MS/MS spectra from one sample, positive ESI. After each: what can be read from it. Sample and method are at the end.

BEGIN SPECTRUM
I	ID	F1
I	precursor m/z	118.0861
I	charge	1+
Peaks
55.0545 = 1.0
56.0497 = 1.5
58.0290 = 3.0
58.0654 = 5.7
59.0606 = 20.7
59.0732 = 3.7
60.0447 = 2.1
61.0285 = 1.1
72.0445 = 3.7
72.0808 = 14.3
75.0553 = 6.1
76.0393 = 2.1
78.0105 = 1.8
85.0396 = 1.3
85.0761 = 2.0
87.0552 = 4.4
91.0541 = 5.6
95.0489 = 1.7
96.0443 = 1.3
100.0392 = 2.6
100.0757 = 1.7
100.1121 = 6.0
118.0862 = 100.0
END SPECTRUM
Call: Composition C5H12NO2+; not identified further. Retention 633 s.

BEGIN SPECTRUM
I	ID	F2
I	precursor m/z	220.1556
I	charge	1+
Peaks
56.0498 = 8.6 = C3H6N+
59.0607 = 10.9 = C2H7N2+
70.0652 = 7.5 = C4H8N+
83.0603 = 7.1 = C4H7N2+
85.0758 = 6.7 = C4H9N2+
87.0440 = 9.7
95.0601 = 10.8 = C5H7N2+
97.0758 = 10.5 = C5H9N2+
98.0713 = 15.1 = C4H8N3+
109.0759 = 16.1 = C6H9N2+
110.0713 = 20.8 = C5H8N3+
111.0915 = 12.5 = C6H11N2+
112.0869 = 24.6 = C5H10N3+
113.0596 = 6.9
122.0711 = 9.7 = C6H8N3+ (loss of C5H10N2)
123.0918 = 7.3 = C7H11N2+ (loss of C4H7N3)
124.0868 = 10.7 = C6H10N3+ (loss of C5H8N2)
134.0717 = 7.0 = C7H8N3+ (loss of C4H10N2)
136.0869 = 22.6 = C7H10N3+ (loss of C4H8N2)
137.0821 = 57.4 = C6H9N4+ (loss of C5H9N)
137.1073 = 8.3 = C8H13N2+ (loss of C3H5N3)
138.1027 = 16.8 = C7H12N3+ (loss of C4H6N2)
150.1025 = 7.7 = C8H12N3+ (loss of C3H6N2)
151.0977 = 14.6 = C7H11N4+ (loss of C4H7N)
161.0819 = 15.9 = C8H9N4+ (loss of C3H9N)
162.1021 = 15.8 = C9H12N3+ (loss of C2H6N2)
163.0977 = 8.4 = C8H11N4+ (loss of C3H7N)
177.1134 = 22.3
178.1086 = 41.5 = C8H12N5+ (loss of C3H6)
178.1340 = 7.0 = C10H16N3+ (loss of CH2N2)
179.0927 = 100.0
179.1289 = 17.5 = C9H15N4+ (loss of C2H3N)
180.1238 = 7.2 = C8H14N5+ (loss of C3H4)
202.1081 = 10.3
203.1287 = 11.8 = C11H15N4+ (loss of NH3)
220.1546 = 36.5 = precursor
END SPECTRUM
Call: Best ion formula, uncertain: C11H18N5+. Estimated probability 0.52. Retention 634 s.

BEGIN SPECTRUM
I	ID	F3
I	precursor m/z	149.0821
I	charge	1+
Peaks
67.0292 = 100.0 = C3H3N2+ (loss of C4H6N2)
68.0495 = 4.1 = C4H6N+ (loss of C3H3N3)
105.0335 = 16.9
107.0603 = 11.3 = C6H7N2+ (loss of CH2N2)
108.0565 = 4.8 = C5H6N3+ (loss of C2H3N)
108.0683 = 17.4 = C6H8N2+•
109.0763 = 6.2 = C6H9N2+ (loss of CN2)
122.0712 = 16.7 = C6H8N3+ (loss of HCN)
140.0818 = 5.9
149.0819 = 56.6 = precursor
END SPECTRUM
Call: Likely formula C7H8N4 ([M+H]+, ion C7H9N4+). Estimated probability 0.80. Retention 634 s.
Structure candidates for C7H8N4 [M+H]+, most likely first: 0.18 (4,6-Dimethylpyrimidin-2-yl)cyanamide, Cc1cc(C)nc(NC#N)n1; 0.10 (2,6-dimethylpyrimidin-4-yl)cyanamide, Cc1cc(NC#N)nc(C)n1; 0.06 5,7-dimethyl-[1,2,4]triazolo[1,5-a]pyrimidine, Cc1cc(C)n2ncnc2n1; 0.66 not listed

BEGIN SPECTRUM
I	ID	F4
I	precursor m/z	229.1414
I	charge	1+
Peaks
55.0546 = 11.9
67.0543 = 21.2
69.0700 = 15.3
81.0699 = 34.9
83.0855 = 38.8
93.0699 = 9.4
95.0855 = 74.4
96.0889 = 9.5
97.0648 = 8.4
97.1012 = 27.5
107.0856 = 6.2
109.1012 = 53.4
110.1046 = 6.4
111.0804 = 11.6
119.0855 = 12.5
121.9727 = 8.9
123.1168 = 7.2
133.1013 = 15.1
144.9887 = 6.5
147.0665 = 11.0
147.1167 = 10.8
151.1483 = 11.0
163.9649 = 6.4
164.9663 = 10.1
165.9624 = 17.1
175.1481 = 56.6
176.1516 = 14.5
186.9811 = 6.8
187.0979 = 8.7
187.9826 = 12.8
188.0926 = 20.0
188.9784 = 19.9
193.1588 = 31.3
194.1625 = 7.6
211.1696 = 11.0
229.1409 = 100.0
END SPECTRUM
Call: Not annotated. Retention 634 s.

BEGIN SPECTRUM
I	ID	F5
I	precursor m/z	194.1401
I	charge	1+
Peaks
56.0498 = 19.2 = C3H6N+
59.0606 = 22.6 = C2H7N2+
70.0651 = 19.9 = C4H8N+
81.0448 = 10.9 = C4H5N2+
83.0603 = 29.0 = C4H7N2+
85.0760 = 19.2 = C4H9N2+
89.0596 = 56.4
95.0603 = 17.3 = C5H7N2+ (loss of C4H9N3)
96.0807 = 32.0 = C6H10N+ (loss of C3H6N4)
97.0760 = 20.0 = C5H9N2+ (loss of C4H7N3)
98.0713 = 11.2 = C4H8N3+ (loss of C5H8N2)
109.0760 = 25.6 = C6H9N2+ (loss of C3H7N3)
110.0714 = 41.9 = C5H8N3+ (loss of C4H8N2)
111.0440 = 15.5
111.0916 = 45.9 = C6H11N2+ (loss of C3H5N3)
112.0870 = 47.9 = C5H10N3+ (loss of C4H6N2)
122.0712 = 16.8 = C6H8N3+ (loss of C3H8N2)
124.0868 = 19.4 = C6H10N3+ (loss of C3H6N2)
125.0598 = 30.0
125.0821 = 13.8 = C5H9N4+ (loss of C4H7N)
126.1026 = 14.3 = C6H12N3+ (loss of C3H4N2)
133.0857 = 18.7
135.0441 = 14.1
136.0869 = 73.5 = C7H10N3+ (loss of C2H6N2)
138.0661 = 33.5
138.1021 = 11.1 = C7H12N3+ (loss of C2H4N2)
149.0820 = 15.7 = C7H9N4+ (loss of C2H7N)
150.1024 = 23.5 = C8H12N3+ (loss of CH4N2)
151.0974 = 51.2 = C7H11N4+ (loss of C2H5N)
152.0815 = 20.0
152.1181 = 37.9 = C8H14N3+ (loss of CH2N2)
153.0544 = 61.3
153.0752 = 16.7
153.1134 = 67.1 = C7H13N4+ (loss of C2H3N)
177.1133 = 47.0
194.1400 = 100.0 = precursor
END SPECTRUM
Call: Best ion formula, uncertain: C9H16N5+. Estimated probability 0.88. Retention 639 s.

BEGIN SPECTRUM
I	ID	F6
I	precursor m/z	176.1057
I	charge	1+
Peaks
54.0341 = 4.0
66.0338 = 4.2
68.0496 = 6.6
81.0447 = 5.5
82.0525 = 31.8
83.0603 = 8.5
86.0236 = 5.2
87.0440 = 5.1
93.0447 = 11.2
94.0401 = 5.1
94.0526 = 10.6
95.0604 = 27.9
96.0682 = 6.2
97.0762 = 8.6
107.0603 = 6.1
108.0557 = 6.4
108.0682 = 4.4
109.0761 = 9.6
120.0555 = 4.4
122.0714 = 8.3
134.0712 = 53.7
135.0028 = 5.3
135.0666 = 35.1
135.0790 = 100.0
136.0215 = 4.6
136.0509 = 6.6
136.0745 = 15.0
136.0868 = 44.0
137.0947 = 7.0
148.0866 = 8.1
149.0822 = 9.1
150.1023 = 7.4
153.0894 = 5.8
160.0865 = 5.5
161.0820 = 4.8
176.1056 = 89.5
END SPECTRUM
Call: Fragments with one fitting formula: 160.0865 C9H10N3+, 149.0822 C7H9N4+, 148.0866 C8H10N3+, 136.0868 C7H10N3+, 135.0666 C6H7N4+, 134.0712 C7H8N3+, 122.0714 C6H8N3+, 109.0761 C6H9N2+, 108.0557 C5H6N3+, 107.0603 C6H7N2+, 68.0496 C4H6N+. Retention 642 s.

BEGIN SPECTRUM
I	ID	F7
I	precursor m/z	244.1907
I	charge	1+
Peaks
55.0545 = 4.2 = C4H7+
57.0701 = 4.3 = C4H9+
69.0700 = 6.7 = C5H9+
81.0700 = 15.0 = C6H9+
83.0855 = 15.2 = C6H11+
95.0602 = 5.0
95.0855 = 10.9 = C7H11+
97.1012 = 12.6 = C7H13+
107.0855 = 9.0 = C8H11+
109.1011 = 4.1 = C8H13+
111.0802 = 7.6 = C7H11O+
120.0555 = 7.3
121.1010 = 6.2 = C9H13+
122.0711 = 4.1
125.0958 = 6.0 = C8H13O+
134.0712 = 5.2
136.0866 = 5.2
161.0822 = 42.6
163.0979 = 6.5
163.1482 = 23.2 = C12H19+ (loss of CH7NO3)
175.0977 = 4.9
179.0929 = 7.9
180.1744 = 19.5 = C12H22N+ (loss of CH2O2 + H2O)
180.9546 = 6.0
181.1587 = 14.6 = C12H21O+ (loss of CH5NO2)
198.1845 = 5.3 = C12H24NO+ (loss of CH2O2)
201.1127 = 4.5
202.1087 = 57.9
203.1057 = 9.2
203.9701 = 5.3
204.1245 = 6.6
220.1191 = 32.6
221.1217 = 4.5
226.1800 = 100.0 = C13H24NO2+ (loss of H2O)
226.2156 = 4.1
227.1833 = 6.4
END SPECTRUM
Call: Likely formula C13H25NO3 ([M+H]+, ion C13H26NO3+). Estimated probability 0.90. Retention 645 s.
Structure candidates for C13H25NO3 [M+H]+, most likely first: 0.13 13-amino-13-oxotridecanoic acid, NC(=O)CCCCCCCCCCCC(=O)O (in silico); 0.03 12-formamidododecanoic acid, O=CNCCCCCCCCCCCC(=O)O; 0.84 not listed

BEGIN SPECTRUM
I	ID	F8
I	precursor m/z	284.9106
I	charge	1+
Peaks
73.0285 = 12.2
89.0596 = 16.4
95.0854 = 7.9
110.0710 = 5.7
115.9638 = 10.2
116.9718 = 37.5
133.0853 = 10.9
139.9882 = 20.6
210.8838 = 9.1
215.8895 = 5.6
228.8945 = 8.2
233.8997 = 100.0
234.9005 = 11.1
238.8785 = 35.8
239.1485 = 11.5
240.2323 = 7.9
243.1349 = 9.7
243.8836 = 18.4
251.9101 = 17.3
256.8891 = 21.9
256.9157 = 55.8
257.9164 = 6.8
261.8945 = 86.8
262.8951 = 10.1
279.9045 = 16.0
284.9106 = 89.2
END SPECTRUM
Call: Reads as inorganic or metal-containing ion. Estimated probability 0.80. Retention 645 s.

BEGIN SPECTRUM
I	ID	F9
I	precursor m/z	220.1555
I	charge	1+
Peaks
56.0498 = 7.6 = C3H6N+
59.0606 = 11.5 = C2H7N2+
68.0496 = 7.8 = C4H6N+
81.0447 = 5.8 = C4H5N2+
83.0604 = 7.6 = C4H7N2+
85.0761 = 9.5 = C4H9N2+
87.0441 = 12.4
95.0604 = 9.2 = C5H7N2+
97.0761 = 14.0 = C5H9N2+
98.0712 = 9.3 = C4H8N3+
109.0760 = 11.4 = C6H9N2+
110.0714 = 20.4 = C5H8N3+
111.0917 = 14.6 = C6H11N2+
112.0868 = 23.7 = C5H10N3+
122.0714 = 7.2 = C6H8N3+ (loss of C5H10N2)
123.0917 = 9.0 = C7H11N2+ (loss of C4H7N3)
124.0868 = 9.1 = C6H10N3+ (loss of C5H8N2)
134.0714 = 6.3 = C7H8N3+ (loss of C4H10N2)
136.0869 = 19.5 = C7H10N3+ (loss of C4H8N2)
137.0821 = 50.9 = C6H9N4+ (loss of C5H9N)
137.1074 = 7.8 = C8H13N2+ (loss of C3H5N3)
138.0663 = 8.2
138.1021 = 15.5 = C7H12N3+ (loss of C4H6N2)
149.0820 = 6.0 = C7H9N4+ (loss of C4H9N)
150.1028 = 7.5 = C8H12N3+ (loss of C3H6N2)
151.0974 = 13.8 = C7H11N4+ (loss of C4H7N)
161.0821 = 13.9 = C8H9N4+ (loss of C3H9N)
162.1022 = 12.4 = C9H12N3+ (loss of C2H6N2)
163.0981 = 8.5 = C8H11N4+ (loss of C3H7N)
177.1131 = 21.3
178.1085 = 38.6 = C8H12N5+ (loss of C3H6)
179.0927 = 100.0
179.1279 = 17.4
202.1090 = 7.1
203.1285 = 11.2 = C11H15N4+ (loss of NH3)
220.1551 = 50.0 = precursor
END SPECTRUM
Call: Best ion formula, uncertain: C11H18N5+. Estimated probability 0.52. Retention 646 s.

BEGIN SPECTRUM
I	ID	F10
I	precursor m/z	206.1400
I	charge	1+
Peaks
56.0498 = 12.6 = C3H6N+
58.0654 = 11.6 = C3H8N+
59.0606 = 10.3 = C2H7N2+
73.0648 = 36.9
81.0448 = 9.1 = C4H5N2+
83.0604 = 11.5 = C4H7N2+
95.0604 = 10.8 = C5H7N2+
97.0760 = 13.1 = C5H9N2+
98.0714 = 10.4 = C4H8N3+
109.0760 = 14.1 = C6H9N2+ (loss of C4H7N3)
110.0713 = 12.9 = C5H8N3+ (loss of C5H8N2)
112.0869 = 21.3 = C5H10N3+ (loss of C5H6N2)
115.9640 = 22.3
116.0528 = 35.9
122.0713 = 24.0 = C6H8N3+ (loss of C4H8N2)
123.0667 = 11.0 = C5H7N4+ (loss of C5H9N)
123.0913 = 16.2 = C7H11N2+ (loss of C3H5N3)
124.0869 = 35.8 = C6H10N3+ (loss of C4H6N2)
136.0870 = 11.7 = C7H10N3+ (loss of C3H6N2)
137.0820 = 27.0 = C6H9N4+ (loss of C4H7N)
138.1026 = 12.7 = C7H12N3+ (loss of C3H4N2)
148.0867 = 25.9 = C8H10N3+ (loss of C2H6N2)
151.0972 = 9.8 = C7H11N4+ (loss of C3H5N)
156.9904 = 14.2
161.0816 = 10.4 = C8H9N4+ (loss of C2H7N)
163.0977 = 30.9 = C8H11N4+ (loss of C2H5N)
164.0928 = 28.6 = C7H10N5+ (loss of C3H6)
164.1176 = 17.8 = C9H14N3+ (loss of CH2N2)
165.0545 = 11.6
165.0770 = 25.7
165.1134 = 73.1 = C8H13N4+ (loss of C2H3N)
166.0974 = 13.7
179.0926 = 19.9
189.1129 = 25.2 = C10H13N4+ (loss of NH3)
191.1430 = 17.3
206.1394 = 100.0 = precursor
END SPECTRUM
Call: Best ion formula, uncertain: C10H16N5+. A better scan would help confirm this. Estimated probability 0.86. Retention 647 s.

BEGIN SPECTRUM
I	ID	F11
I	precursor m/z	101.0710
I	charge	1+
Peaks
56.0498 = 7.8 = C3H6N+ (loss of CH3NO)
58.0654 = 4.4 = C3H8N+ (loss of HNCO)
59.0606 = 100.0 = C2H7N2+ (loss of C2H2O)
60.0446 = 12.1 = C2H6NO+ (loss of C2H3N)
101.0709 = 10.7 = precursor
END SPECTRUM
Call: Likely formula C4H8N2O ([M+H]+, ion C4H9N2O+). Estimated probability 0.80. Retention 648 s.

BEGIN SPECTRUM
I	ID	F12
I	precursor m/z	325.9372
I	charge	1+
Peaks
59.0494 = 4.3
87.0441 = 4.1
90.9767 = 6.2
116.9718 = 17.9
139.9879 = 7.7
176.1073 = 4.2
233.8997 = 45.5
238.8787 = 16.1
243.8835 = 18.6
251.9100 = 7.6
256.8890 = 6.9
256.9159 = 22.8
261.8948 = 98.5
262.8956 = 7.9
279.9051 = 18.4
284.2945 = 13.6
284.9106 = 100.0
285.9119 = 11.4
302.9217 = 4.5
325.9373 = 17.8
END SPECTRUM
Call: Reads as inorganic or metal-containing ion. Estimated probability 0.80. Retention 648 s.

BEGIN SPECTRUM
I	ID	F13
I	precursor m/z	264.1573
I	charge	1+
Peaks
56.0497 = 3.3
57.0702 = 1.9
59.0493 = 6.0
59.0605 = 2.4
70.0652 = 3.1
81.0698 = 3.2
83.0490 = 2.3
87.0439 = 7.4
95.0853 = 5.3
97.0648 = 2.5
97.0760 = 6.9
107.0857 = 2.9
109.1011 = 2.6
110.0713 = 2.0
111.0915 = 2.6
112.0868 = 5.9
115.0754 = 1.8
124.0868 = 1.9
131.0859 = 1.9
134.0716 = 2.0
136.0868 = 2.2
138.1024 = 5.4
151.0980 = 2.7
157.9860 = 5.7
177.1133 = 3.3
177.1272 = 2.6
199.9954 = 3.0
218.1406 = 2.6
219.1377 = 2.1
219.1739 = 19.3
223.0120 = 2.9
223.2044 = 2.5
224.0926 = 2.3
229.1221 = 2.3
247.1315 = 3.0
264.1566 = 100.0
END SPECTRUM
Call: Neutral losses: NH3 to 247.1315. Fragments with one fitting formula: 151.0980 C7H11N4+, 115.0754 C6H11O2+, 112.0868 C5H10N3+, 111.0915 C6H11N2+, 109.1011 C8H13+, 107.0857 C8H11+, 97.0760 C5H9N2+, 97.0648 C6H9O+, 95.0853 C7H11+, 87.0439 C4H7O2+, 83.0490 C5H7O+, 81.0698 C6H9+, 70.0652 C4H8N+, 59.0605 C2H7N2+, 59.0493 C3H7O+, 57.0702 C4H9+, 56.0497 C3H6N+. Retention 649 s.

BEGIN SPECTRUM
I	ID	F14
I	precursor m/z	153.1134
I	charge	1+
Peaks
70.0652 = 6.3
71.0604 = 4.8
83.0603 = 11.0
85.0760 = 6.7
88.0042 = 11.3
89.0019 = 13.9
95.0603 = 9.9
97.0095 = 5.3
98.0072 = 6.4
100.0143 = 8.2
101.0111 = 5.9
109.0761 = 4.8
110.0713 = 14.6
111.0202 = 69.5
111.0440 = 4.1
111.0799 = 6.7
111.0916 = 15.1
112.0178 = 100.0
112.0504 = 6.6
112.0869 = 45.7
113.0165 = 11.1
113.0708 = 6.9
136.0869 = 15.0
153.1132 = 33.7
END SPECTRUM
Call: Composition C7H13N4+; not identified further. Some main peaks are unassigned, so the spectrum may be mixed. Retention 649 s.

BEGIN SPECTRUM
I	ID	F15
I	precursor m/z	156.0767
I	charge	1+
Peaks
56.0498 = 6.1 = C3H6N+
58.0654 = 5.8 = C3H8N+ (loss of C3H2N2O2)
59.0369 = 4.8
59.0606 = 6.1 = C2H7N2+ (loss of C4H3NO2)
69.0448 = 46.1 = C3H5N2+ (loss of C3H5NO2)
69.0700 = 5.5 = C5H9+ (loss of CHN3O2)
70.0652 = 11.2 = C4H8N+ (loss of C2H2N2O2)
71.0604 = 4.7 = C3H7N2+ (loss of C3H3NO2)
72.0808 = 10.4 = C4H10N+ (loss of C2N2O2)
73.0761 = 4.8 = C3H9N2+ (loss of C3HNO2)
83.0604 = 5.2 = C4H7N2+ (loss of C2H3NO2)
84.0557 = 7.2 = C3H6N3+ (loss of C3H4O2)
85.0760 = 7.5 = C4H9N2+ (loss of C2HNO2)
87.0917 = 5.4
97.0650 = 7.6
97.0760 = 18.1 = C5H9N2+ (loss of CHNO2)
98.0475 = 57.6
98.0714 = 5.1 = C4H8N3+ (loss of C2H2O2)
98.0964 = 9.8
109.0760 = 6.7
110.0713 = 100.0 = C5H8N3+ (loss of CH2O2)
111.0916 = 13.3
112.0870 = 14.1 = C5H10N3+ (loss of CO2)
113.0710 = 4.2 = C5H9N2O+ (loss of HNCO)
113.1072 = 6.3
114.0662 = 9.4 = C4H8N3O+ (loss of C2H2O)
114.0914 = 63.6
114.1025 = 22.9
115.0502 = 12.8 = C4H7N2O2+ (loss of C2H3N)
115.0947 = 9.0
138.1024 = 15.1
139.0741 = 56.1 = C6H9N3O+•
139.1227 = 6.7
140.1181 = 4.5
156.0768 = 9.0 = precursor
END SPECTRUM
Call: [M+H]+ of C6H9N3O2; best candidate, uncertain: histidine, NC(Cc1c[nH]cn1)C(=O)O. Estimated probability 0.57. Retention 651 s.
Structure candidates for C6H9N3O2 [M+H]+, most likely first: 0.57 histidine, NC(Cc1c[nH]cn1)C(=O)O; 0.43 not listed

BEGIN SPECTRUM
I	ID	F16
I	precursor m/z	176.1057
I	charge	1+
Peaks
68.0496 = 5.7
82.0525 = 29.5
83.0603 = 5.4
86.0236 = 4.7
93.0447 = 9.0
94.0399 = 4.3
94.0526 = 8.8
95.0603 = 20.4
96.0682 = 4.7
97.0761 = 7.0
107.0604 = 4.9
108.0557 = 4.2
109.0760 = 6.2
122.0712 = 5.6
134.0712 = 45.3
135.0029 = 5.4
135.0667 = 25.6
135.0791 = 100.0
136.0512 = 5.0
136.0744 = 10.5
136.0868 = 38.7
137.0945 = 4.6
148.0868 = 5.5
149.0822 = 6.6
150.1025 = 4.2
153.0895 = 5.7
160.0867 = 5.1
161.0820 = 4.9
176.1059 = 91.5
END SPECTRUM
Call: Fragments with one fitting formula: 160.0867 C9H10N3+, 149.0822 C7H9N4+, 148.0868 C8H10N3+, 136.0868 C7H10N3+, 135.0667 C6H7N4+, 134.0712 C7H8N3+, 122.0712 C6H8N3+, 109.0760 C6H9N2+, 68.0496 C4H6N+. Retention 653 s.

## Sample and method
Source given for the study: built environment
Mass spectrometer: Q Exactive
Study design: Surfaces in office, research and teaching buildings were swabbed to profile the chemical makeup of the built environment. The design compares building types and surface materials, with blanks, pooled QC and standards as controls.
Run details: material: metal surface swab; setting: teaching building; extract: 50% ethanol; surface location: stair_handrail; method: C18 positive ESI Q Exactive Plus
Title: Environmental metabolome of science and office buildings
